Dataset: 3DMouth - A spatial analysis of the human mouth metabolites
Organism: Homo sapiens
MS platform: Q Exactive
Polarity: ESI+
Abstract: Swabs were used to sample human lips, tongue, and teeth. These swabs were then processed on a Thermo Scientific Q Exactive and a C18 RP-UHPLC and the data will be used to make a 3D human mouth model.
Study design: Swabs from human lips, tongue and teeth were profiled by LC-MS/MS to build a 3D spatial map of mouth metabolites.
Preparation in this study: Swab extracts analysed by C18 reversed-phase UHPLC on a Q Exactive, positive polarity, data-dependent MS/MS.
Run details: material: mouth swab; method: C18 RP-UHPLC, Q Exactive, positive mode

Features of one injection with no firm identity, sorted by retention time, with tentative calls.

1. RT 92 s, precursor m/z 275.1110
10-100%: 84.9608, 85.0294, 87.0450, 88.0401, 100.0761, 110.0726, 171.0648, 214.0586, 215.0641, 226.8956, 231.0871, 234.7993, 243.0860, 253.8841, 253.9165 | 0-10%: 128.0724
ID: Mass differences fit CH4O to 243.0860. By mass alone: 128.0724 C6H10NO2+, 88.0401 C3H6NO2+, 87.0450 C4H7O2+, 85.0294 C4H5O2+.

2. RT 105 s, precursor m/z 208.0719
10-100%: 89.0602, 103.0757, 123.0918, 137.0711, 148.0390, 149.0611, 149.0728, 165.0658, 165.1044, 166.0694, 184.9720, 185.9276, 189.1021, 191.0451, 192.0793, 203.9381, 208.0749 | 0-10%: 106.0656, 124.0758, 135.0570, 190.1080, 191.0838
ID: C9H10N3O3+; most likely C9H9N3O3 as [M+H]+. No structure assigned.

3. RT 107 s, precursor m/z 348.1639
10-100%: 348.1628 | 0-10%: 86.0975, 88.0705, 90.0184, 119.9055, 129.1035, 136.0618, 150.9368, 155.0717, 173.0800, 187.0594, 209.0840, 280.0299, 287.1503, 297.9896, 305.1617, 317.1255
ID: The ion is C13H27NNaO8+. This ion alone may not settle the call.

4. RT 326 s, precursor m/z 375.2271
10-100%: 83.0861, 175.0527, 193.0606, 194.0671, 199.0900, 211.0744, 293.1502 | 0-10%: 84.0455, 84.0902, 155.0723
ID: By mass alone: 84.0455 C4H6NO+, 83.0861 C6H11+.
